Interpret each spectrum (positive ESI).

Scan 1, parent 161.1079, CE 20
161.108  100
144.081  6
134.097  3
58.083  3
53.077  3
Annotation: C10H13N2+; most likely C10H12N2 as [M+H]+. No structure assigned. Confidence 0.86.
Peak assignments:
  161.108: precursor
  144.081: C10H10N+ (NH3 lost)
  134.097: C9H12N+ (HCN lost)
Structure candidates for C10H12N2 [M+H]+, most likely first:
  Anatabine, C1=CCC(c2cccnc2)NC1: 0.21
  Tryptamine, NCCc1c[nH]c2ccccc12: 0.16
  5-methyl-4-phenyl-4,5-dihydro-1H-imidazole, CC1NC=NC1c1ccccc1: 0.04
  (3-methyl-1H-indol-5-yl)methanamine, Cc1c[nH]c2ccc(CN)cc12: 0.03
  something else: 0.56

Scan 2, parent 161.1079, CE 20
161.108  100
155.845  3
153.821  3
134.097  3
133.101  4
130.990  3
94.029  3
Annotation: Ion formula probably C10H13N2+. A better scan would help confirm this.

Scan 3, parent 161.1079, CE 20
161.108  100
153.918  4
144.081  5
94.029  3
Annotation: C10H13N2+; most likely C10H12N2 as [M+H]+. No structure assigned.

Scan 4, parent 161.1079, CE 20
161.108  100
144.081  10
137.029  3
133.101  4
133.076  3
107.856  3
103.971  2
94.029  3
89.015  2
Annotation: Ion formula probably C10H13N2+. A better scan would help confirm this.

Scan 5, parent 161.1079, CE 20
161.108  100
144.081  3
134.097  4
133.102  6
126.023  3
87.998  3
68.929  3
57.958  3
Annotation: Ion formula probably C10H13N2+. A better scan would help confirm this.

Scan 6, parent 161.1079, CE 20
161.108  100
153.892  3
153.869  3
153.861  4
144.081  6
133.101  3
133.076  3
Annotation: C10H13N2+; most likely C10H12N2 as [M+H]+. No structure assigned.

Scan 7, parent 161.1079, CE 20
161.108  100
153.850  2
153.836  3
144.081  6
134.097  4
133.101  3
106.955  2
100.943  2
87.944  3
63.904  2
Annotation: Ion formula probably C10H13N2+. A better scan would help confirm this.

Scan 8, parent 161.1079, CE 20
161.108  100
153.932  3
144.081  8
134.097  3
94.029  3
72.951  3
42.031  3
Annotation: C10H13N2+; most likely C10H12N2 as [M+H]+. No structure assigned.

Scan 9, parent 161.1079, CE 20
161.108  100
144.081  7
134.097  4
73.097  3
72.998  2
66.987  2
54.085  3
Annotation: C10H13N2+; most likely C10H12N2 as [M+H]+. No structure assigned. A better scan would help confirm this. Confidence 0.77.
Peak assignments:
  161.108: precursor
  144.081: C10H10N+ (NH3 lost)
  134.097: C9H12N+ (HCN lost)
Structure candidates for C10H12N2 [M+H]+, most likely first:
  Anatabine, C1=CCC(c2cccnc2)NC1: 0.11
  4,12-diazatricyclo[7.2.1.02,7]dodeca-2(7),3,5-triene, c1cc2c(cn1)C1CCC(C2)N1: 0.03
  something else: 0.86

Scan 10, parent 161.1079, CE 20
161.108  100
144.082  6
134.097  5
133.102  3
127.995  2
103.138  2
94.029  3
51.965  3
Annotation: Ion formula probably C10H13N2+. A better scan would help confirm this.

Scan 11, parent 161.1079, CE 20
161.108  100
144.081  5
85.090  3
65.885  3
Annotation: Ion formula probably C10H13N2+. A better scan would help confirm this.

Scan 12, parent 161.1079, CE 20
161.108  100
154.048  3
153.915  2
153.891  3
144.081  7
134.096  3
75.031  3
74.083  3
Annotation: Ion formula probably C10H13N2+. A better scan would help confirm this.

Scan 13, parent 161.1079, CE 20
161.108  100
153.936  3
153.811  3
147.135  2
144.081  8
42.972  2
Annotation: Ion formula probably C10H13N2+. A better scan would help confirm this.

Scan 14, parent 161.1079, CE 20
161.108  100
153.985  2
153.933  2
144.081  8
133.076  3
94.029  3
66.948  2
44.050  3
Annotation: C10H13N2+; most likely C10H12N2 as [M+H]+. No structure assigned. Confidence 0.83.
Peak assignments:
  161.108: precursor
  144.081: C10H10N+ (NH3 lost)
  133.076: C8H9N2+ (C2H4 lost)
  44.050: C2H6N+
Structure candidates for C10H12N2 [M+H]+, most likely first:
  Anatabine, C1=CCC(c2cccnc2)NC1: 0.15
  Tryptamine, NCCc1c[nH]c2ccccc12: 0.05
  something else: 0.80

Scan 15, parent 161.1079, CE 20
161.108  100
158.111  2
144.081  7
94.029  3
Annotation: C10H13N2+; most likely C10H12N2 as [M+H]+. No structure assigned. A better scan would help confirm this. Confidence 0.78.
Peak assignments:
  161.108: precursor
  144.081: C10H10N+ (NH3 lost)
Structure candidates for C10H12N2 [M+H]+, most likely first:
  Tryptamine, NCCc1c[nH]c2ccccc12: 0.11
  Anatabine, C1=CCC(c2cccnc2)NC1: 0.08
  (5-methyl-1H-indol-6-yl)methanamine, Cc1cc2cc[nH]c2cc1CN: 0.04
  (2-methyl-3H-indol-5-yl)methanamine, CC1=Nc2ccc(CN)cc2C1: 0.04
  something else: 0.73

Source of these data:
Sample origin: Bacteroides uniformis
Acquired on: Thermo Orbitrap Exploris 480
Strain: strain A1
Material: culture supernatant
Medium: tryptic soy broth
This injection: condition: MECFS; chromatography: Reversed phase; CORTECS UPLC T3 (50 x 2.1mm, 1.6um)
Project: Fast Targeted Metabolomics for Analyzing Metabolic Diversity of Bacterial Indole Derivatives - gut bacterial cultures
